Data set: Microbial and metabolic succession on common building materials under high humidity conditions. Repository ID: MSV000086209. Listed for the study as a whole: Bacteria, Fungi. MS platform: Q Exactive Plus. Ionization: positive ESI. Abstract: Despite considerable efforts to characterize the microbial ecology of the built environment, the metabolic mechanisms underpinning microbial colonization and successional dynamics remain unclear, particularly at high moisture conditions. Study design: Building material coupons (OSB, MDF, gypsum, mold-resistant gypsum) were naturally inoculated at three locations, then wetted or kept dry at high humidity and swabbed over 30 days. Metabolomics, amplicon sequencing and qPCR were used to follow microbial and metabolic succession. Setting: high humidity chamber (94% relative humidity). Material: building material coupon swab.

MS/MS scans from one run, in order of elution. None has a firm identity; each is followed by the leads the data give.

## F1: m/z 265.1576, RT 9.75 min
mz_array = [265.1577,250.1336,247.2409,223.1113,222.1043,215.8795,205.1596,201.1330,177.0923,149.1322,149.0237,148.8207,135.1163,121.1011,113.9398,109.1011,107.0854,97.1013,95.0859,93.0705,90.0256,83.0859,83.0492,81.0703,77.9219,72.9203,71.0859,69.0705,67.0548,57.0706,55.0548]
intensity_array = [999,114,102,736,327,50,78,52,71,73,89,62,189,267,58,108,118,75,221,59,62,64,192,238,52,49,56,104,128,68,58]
Ion formula probably C19H21O+. Likely class: Prenol lipids. (p = 0.80).
Peak assignments: 55.0548 = C4H7+; 57.0706 = C4H9+; 67.0548 = C5H7+; 69.0705 = C5H9+; 71.0859 = C5H11+; 81.0703 = C6H9+; 83.0492 = C5H7O+; 83.0859 = C6H11+; 93.0705 = C7H9+; 95.0859 = C7H11+; 97.1013 = C7H13+; 107.0854 = C8H11+; 109.1011 = C8H13+; 121.1011 = C9H13+; 135.1163 = C10H15+; 149.1322 = C11H17+; 222.1043 = C16H14O+•; 223.1113 = C16H15O+ (C3H6 lost); 265.1577 = precursor

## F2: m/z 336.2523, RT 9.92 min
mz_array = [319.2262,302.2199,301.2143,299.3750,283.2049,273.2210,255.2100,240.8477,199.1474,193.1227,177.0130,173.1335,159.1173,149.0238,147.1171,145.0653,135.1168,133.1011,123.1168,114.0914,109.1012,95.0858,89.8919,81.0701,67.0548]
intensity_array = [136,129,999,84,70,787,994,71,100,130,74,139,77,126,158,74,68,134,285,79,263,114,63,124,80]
Ion C20H34NO3+, likely [M+NH4]+ of C20H30O3; structure open. (p = 0.99).
Possible structures for C20H30O3 [M+NH4]+ (probability): 12-Hydroxyabietic acid, CC(C)C1=CC2=CCC3C(C)(C(=O)O)CCCC3(C)C2CC1O 0.07; 7alpha-Hydroxykaur-16-en-19-oic acid, C=C1CC23CC1CCC2C1(C)CCCC(C)(C(=O)O)C1CC3O 0.04; not listed 0.89
Peak assignments: 67.0548 = C5H7+; 81.0701 = C6H9+; 95.0858 = C7H11+; 109.1012 = C8H13+; 123.1168 = C9H15+; 133.1011 = C10H13+; 135.1168 = C10H15+; 145.0653 = C10H9O+; 147.1171 = C11H15+; 149.0238 = C8H5O3+; 159.1173 = C12H15+; 193.1227 = C12H17O2+; 255.2100 = C19H27+ (CH7NO3 lost); 273.2210 = C19H29O+ (CH5NO2 lost); 283.2049 = C20H27O+ (2 H2O + NH3 lost); 319.2262 = C20H31O3+ (NH3 lost)

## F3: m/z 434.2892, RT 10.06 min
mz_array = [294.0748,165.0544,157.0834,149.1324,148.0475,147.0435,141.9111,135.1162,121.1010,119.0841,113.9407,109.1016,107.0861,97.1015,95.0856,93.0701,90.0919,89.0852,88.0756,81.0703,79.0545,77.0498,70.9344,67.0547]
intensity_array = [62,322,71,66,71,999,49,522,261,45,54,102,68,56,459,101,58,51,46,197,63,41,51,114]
Ion C25H40NO5+, likely [M+NH4]+ of C25H36O5; structure open. (p = 0.85).
Peak assignments: 67.0547 = C5H7+; 79.0545 = C6H7+; 81.0703 = C6H9+; 93.0701 = C7H9+; 95.0856 = C7H11+; 97.1015 = C7H13+; 107.0861 = C8H11+; 109.1016 = C8H13+; 121.1010 = C9H13+; 135.1162 = C10H15+; 147.0435 = C9H7O2+; 149.1324 = C11H17+; 165.0544 = C9H9O3+

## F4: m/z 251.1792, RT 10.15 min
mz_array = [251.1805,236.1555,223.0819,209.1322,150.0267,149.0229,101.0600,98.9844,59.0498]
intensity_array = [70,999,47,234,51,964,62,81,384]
Losses from the precursor: C3H6 to 209.1322. Small ions: 59.0498 C3H7O+.

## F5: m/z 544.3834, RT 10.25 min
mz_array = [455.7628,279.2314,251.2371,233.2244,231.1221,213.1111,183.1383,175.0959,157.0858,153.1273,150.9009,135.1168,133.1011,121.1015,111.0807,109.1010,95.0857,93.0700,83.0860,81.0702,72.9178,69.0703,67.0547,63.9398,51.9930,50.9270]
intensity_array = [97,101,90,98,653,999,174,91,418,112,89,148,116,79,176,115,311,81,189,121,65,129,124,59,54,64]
Ion C29H54NO8+, likely [M+NH4]+ of C29H50O8; structure open. (p = 0.81).
Peak assignments: 67.0547 = C5H7+; 69.0703 = C5H9+; 81.0702 = C6H9+; 83.0860 = C6H11+; 93.0700 = C7H9+; 95.0857 = C7H11+; 109.1010 = C8H13+; 111.0807 = C7H11O+; 121.1015 = C9H13+; 133.1011 = C10H13+; 135.1168 = C10H15+; 153.1273 = C10H17O+; 157.0858 = C8H13O3+; 175.0959 = C8H15O4+; 183.1383 = C11H19O2+; 213.1111 = C11H17O4+; 231.1221 = C11H19O5+; 251.2371 = C17H31O+; 279.2314 = C18H31O2+

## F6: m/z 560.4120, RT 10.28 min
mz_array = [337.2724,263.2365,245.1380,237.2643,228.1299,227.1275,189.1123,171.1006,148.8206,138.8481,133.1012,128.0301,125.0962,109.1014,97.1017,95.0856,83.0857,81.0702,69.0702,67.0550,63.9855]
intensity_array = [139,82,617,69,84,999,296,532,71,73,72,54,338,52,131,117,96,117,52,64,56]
Ion formula probably C30H58NO8+.
Peak assignments: 67.0550 = C5H7+; 69.0702 = C5H9+; 81.0702 = C6H9+; 83.0857 = C6H11+; 95.0856 = C7H11+; 97.1017 = C7H13+; 109.1014 = C8H13+; 125.0962 = C8H13O+; 133.1012 = C10H13+; 171.1006 = C9H15O3+; 189.1123 = C9H17O4+; 227.1275 = C12H19O4+; 245.1380 = C12H21O5+; 263.2365 = C18H31O+; 337.2724 = C21H37O3+

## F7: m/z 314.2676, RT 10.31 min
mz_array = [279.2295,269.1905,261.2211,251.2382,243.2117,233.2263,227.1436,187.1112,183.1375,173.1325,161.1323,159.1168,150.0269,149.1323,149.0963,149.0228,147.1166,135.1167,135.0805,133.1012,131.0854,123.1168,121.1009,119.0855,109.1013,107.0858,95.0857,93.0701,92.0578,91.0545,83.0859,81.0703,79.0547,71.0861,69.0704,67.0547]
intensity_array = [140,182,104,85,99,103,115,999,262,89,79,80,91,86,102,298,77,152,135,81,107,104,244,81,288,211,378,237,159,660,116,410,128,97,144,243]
Ion C18H36NO3+, likely [M+NH4]+ of C18H32O3; structure open. (p = 0.78).
Peak assignments: 67.0547 = C5H7+; 69.0704 = C5H9+; 71.0861 = C5H11+; 79.0547 = C6H7+; 81.0703 = C6H9+; 83.0859 = C6H11+; 91.0545 = C7H7+; 93.0701 = C7H9+; 95.0857 = C7H11+; 107.0858 = C8H11+; 109.1013 = C8H13+; 119.0855 = C9H11+; 121.1009 = C9H13+; 123.1168 = C9H15+; 131.0854 = C10H11+; 133.1012 = C10H13+; 135.0805 = C9H11O+; 135.1167 = C10H15+; 147.1166 = C11H15+; 149.0963 = C10H13O+; 149.1323 = C11H17+; 159.1168 = C12H15+; 161.1323 = C12H17+; 183.1375 = C11H19O2+; 233.2263 = C17H29+ (CH7NO3 lost); 243.2117 = C18H27+ (H9NO3 lost); 261.2211 = C18H29O+ (2 H2O + NH3 lost)

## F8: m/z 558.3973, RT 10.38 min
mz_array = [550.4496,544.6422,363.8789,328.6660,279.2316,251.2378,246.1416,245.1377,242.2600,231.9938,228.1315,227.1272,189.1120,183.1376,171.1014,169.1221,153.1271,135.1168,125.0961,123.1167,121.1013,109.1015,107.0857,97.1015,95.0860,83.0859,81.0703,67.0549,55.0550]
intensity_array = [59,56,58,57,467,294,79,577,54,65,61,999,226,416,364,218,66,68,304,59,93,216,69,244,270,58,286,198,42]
Ion C30H56NO8+, likely [M+NH4]+ of C30H52O8; structure open. (p = 0.75).
Peak assignments: 55.0550 = C4H7+; 67.0549 = C5H7+; 81.0703 = C6H9+; 83.0859 = C6H11+; 95.0860 = C7H11+; 97.1015 = C7H13+; 107.0857 = C8H11+; 109.1015 = C8H13+; 121.1013 = C9H13+; 123.1167 = C9H15+; 125.0961 = C8H13O+; 135.1168 = C10H15+; 153.1271 = C10H17O+; 169.1221 = C10H17O2+; 171.1014 = C9H15O3+; 183.1376 = C11H19O2+; 189.1120 = C9H17O4+; 227.1272 = C12H19O4+; 245.1377 = C12H21O5+; 251.2378 = C17H31O+; 279.2316 = C18H31O2+

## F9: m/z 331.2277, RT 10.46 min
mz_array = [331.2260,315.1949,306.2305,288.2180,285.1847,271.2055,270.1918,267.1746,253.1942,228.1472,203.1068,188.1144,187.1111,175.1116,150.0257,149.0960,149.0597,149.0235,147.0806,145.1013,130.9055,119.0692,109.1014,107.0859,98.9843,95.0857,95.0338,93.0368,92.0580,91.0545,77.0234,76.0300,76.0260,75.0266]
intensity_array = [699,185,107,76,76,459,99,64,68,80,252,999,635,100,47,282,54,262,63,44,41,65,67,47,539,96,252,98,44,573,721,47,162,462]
Ion formula probably C21H31O3+. (p = 0.70).
Peak assignments: 77.0234 = C2H5O3+; 91.0545 = C7H7+; 95.0857 = C7H11+; 107.0859 = C8H11+; 109.1014 = C8H13+; 119.0692 = C5H11O3+; 145.1013 = C11H13+; 147.0806 = C10H11O+; 149.0235 = C8H5O3+; 149.0597 = C9H9O2+; 149.0960 = C10H13O+; 175.1116 = C12H15O+; 187.1111 = C13H15O+; 203.1068 = C13H15O2+; 253.1942 = C19H25+ (C2H6O3 lost); 267.1746 = C19H23O+ (C2H8O2 lost); 271.2055 = C19H27O+ (C2H4O2 lost); 285.1847 = C19H25O2+ (C2H6O lost); 315.1949 = C20H27O3+ (CH4 lost); 331.2260 = precursor

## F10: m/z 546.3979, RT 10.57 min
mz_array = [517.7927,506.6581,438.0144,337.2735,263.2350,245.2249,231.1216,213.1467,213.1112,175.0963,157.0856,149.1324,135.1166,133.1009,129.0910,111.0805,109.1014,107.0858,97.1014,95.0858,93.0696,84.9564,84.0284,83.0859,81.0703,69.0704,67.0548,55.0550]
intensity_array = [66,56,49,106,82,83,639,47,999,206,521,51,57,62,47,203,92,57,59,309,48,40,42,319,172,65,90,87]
Ion formula probably C29H56NO8+.
Peak assignments: 55.0550 = C4H7+; 67.0548 = C5H7+; 69.0704 = C5H9+; 81.0703 = C6H9+; 83.0859 = C6H11+; 93.0696 = C7H9+; 95.0858 = C7H11+; 97.1014 = C7H13+; 107.0858 = C8H11+; 109.1014 = C8H13+; 111.0805 = C7H11O+; 129.0910 = C7H13O2+; 133.1009 = C10H13+; 135.1166 = C10H15+; 149.1324 = C11H17+; 157.0856 = C8H13O3+; 175.0963 = C8H15O4+; 213.1112 = C11H17O4+; 231.1216 = C11H19O5+; 337.2735 = C21H37O3+

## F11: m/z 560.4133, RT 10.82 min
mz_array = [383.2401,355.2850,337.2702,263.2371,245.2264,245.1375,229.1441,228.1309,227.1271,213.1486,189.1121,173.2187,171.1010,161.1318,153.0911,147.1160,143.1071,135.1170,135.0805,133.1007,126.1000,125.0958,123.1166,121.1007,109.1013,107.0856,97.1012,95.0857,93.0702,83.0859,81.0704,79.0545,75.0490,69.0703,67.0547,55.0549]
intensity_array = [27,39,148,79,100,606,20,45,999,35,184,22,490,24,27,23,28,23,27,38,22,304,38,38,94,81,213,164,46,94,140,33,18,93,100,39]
Ion formula probably C30H58NO8+.
Peak assignments: 67.0547 = C5H7+; 69.0703 = C5H9+; 81.0704 = C6H9+; 83.0859 = C6H11+; 93.0702 = C7H9+; 95.0857 = C7H11+; 97.1012 = C7H13+; 107.0856 = C8H11+; 109.1013 = C8H13+; 125.0958 = C8H13O+; 171.1010 = C9H15O3+; 189.1121 = C9H17O4+; 227.1271 = C12H19O4+; 245.1375 = C12H21O5+; 245.2264 = C18H29+; 263.2371 = C18H31O+

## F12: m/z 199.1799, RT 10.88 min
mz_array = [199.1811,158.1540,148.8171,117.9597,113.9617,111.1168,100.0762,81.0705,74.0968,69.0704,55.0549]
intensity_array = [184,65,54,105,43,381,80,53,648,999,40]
Ion formula C11H23N2O+; adduct and structure open. A better scan would help confirm this. (p = 0.94).
Peak assignments: 55.0549 = C4H7+; 69.0704 = C5H9+; 74.0968 = C4H12N+; 81.0705 = C6H9+; 100.0762 = C5H10NO+ (C6H13N lost); 111.1168 = C8H15+ (C3H8N2O lost); 158.1540 = C9H20NO+ (C2H3N lost); 199.1811 = precursor

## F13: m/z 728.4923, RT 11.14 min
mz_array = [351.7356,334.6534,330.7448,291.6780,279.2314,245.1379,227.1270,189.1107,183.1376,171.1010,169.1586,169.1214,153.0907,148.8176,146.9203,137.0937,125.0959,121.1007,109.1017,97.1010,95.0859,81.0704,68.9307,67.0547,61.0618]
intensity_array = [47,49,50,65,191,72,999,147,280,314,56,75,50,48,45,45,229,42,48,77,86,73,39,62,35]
Small ions: 169.1586 C11H21O+, 97.1010 C7H13+, 95.0859 C7H11+, 81.0704 C6H9+, 67.0547 C5H7+. Formula candidates: C39H70NO11+ 0.49.

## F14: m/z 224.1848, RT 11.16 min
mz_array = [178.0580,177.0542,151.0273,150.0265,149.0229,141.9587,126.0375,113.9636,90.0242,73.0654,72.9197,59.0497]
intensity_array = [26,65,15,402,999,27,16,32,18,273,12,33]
Ion formula probably C10H26NO4+. This ion alone may not settle the call. Some main peaks are unassigned, so the spectrum may be mixed.

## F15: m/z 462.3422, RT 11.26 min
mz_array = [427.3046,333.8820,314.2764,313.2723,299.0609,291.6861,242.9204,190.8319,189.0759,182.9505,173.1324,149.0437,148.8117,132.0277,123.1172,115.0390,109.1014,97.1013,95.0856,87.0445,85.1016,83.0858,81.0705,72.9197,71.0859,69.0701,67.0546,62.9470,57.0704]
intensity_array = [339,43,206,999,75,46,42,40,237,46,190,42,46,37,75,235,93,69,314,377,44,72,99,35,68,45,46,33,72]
Formula candidates: C24H48NO7+ 0.51. If C24H48NO7+: main product ions: 427.3046 C24H43O6+, 313.2723 C19H37O3+, 189.0759 C8H13O5+, 173.1324 C13H17+, 149.0437 C5H9O5+, 123.1172 C9H15+, 115.0390 C5H7O3+, 109.1014 C8H13+, 97.1013 C7H13+, 95.0856 C7H11+, 87.0445 C4H7O2+, 85.1016 C6H13+, 83.0858 C6H11+, 81.0705 C6H9+, 71.0859 C5H11+, 69.0701 C5H9+, 67.0546 C5H7+, 57.0704 C4H9+.

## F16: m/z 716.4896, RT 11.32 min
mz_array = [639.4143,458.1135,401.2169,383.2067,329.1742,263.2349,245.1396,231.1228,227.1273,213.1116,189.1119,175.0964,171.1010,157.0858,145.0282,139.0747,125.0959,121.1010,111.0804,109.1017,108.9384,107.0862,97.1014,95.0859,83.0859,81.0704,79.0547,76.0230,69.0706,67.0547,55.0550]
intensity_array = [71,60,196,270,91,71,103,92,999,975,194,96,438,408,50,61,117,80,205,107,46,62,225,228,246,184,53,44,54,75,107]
Ion C38H70NO11+, likely [M+NH4]+ of C38H66O11; structure open. (p = 0.88).
Peak assignments: 55.0550 = C4H7+; 67.0547 = C5H7+; 69.0706 = C5H9+; 79.0547 = C6H7+; 81.0704 = C6H9+; 83.0859 = C6H11+; 95.0859 = C7H11+; 97.1014 = C7H13+; 107.0862 = C8H11+; 109.1017 = C8H13+; 111.0804 = C7H11O+; 121.1010 = C9H13+; 125.0959 = C8H13O+; 139.0747 = C8H11O2+; 145.0282 = C9H5O2+; 157.0858 = C8H13O3+; 171.1010 = C9H15O3+; 175.0964 = C8H15O4+; 189.1119 = C9H17O4+; 213.1116 = C11H17O4+; 227.1273 = C12H19O4+; 231.1228 = C11H19O5+; 245.1396 = C15H19NO2+•; 329.1742 = C20H25O4+; 383.2067 = C20H31O7+; 401.2169 = C20H33O8+
